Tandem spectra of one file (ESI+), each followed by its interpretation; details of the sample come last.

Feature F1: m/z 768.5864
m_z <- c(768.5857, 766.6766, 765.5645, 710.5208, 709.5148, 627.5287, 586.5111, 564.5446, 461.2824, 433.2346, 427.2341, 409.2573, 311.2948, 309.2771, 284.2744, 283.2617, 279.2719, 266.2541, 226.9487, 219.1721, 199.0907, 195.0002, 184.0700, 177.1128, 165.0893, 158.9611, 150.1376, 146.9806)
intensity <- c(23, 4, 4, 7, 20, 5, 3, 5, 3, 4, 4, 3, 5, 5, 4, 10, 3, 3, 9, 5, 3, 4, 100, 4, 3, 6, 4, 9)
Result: Ion formula probably C44H83NO7P+. Eluted at 793 s.

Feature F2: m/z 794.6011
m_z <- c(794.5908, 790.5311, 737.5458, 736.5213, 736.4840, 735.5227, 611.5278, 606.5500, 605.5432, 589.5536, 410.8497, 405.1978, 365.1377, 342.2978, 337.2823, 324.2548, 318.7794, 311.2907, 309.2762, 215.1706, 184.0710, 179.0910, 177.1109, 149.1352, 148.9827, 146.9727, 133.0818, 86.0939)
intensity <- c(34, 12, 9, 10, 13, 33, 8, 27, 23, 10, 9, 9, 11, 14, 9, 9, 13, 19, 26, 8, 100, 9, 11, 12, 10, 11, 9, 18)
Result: Ion formula probably C46H85NO7P+. Eluted at 793 s.

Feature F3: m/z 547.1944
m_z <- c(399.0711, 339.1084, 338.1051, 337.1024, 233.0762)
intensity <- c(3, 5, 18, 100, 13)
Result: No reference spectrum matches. Ranked ion formulas (unconfirmed): C23H35N2O11S+ 0.09. Eluted at 810 s.

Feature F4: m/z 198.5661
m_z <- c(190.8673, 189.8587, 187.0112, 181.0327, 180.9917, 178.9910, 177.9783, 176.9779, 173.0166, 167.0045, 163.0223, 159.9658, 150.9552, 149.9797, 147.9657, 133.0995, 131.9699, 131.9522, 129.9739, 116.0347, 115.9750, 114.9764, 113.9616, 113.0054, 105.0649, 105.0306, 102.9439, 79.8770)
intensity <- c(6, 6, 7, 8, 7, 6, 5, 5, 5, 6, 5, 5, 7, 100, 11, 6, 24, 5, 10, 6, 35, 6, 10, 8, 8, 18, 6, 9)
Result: Reads as inorganic or metal-containing ion. Eluted at 819 s.

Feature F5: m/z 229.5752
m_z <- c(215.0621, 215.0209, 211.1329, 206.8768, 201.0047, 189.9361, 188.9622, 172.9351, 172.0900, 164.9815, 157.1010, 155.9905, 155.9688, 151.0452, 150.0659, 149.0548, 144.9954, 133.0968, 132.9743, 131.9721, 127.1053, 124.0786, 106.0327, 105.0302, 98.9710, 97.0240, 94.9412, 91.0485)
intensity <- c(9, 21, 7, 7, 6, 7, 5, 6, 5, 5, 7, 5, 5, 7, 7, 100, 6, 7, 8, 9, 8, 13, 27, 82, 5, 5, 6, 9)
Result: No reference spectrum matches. No formula scored well. Eluted at 824 s.

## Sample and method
Organism: Homo sapiens
Instrument: maXis
Study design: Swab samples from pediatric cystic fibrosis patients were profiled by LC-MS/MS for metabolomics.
Method: maXis LC-MS/MS
Clinical group: pediatric cystic fibrosis
Title: Pediatric CF samples
Keywords: Cystic fibrosis, pediatric
